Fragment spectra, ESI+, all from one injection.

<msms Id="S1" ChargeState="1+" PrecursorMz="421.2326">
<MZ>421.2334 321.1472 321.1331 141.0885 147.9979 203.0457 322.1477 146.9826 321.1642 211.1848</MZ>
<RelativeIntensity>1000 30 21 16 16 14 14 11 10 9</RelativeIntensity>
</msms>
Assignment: The ion is C18H39NaO7P+. This scan alone may not settle the call.

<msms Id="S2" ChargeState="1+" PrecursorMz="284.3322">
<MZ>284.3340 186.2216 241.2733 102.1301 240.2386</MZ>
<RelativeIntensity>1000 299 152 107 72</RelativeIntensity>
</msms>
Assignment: Best ion formula, uncertain: C19H42N+.

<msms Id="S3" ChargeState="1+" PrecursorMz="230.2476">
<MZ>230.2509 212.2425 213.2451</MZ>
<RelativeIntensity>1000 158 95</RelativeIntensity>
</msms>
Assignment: Best ion formula, uncertain: C14H32NO+. Confidence 0.89.

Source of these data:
Mass spectrometer: timsTOF fleX
Method: timsTOF fleX
Run type: blank
Dataset: TIMSCONVERT Raw Data LC-TIMS-MS/MS MALDI-TIMS-qTOF-DD MAALDI-TIMS-qTOF-IMS
Keywords: timsconvert, penicillium, vibrio cholerae
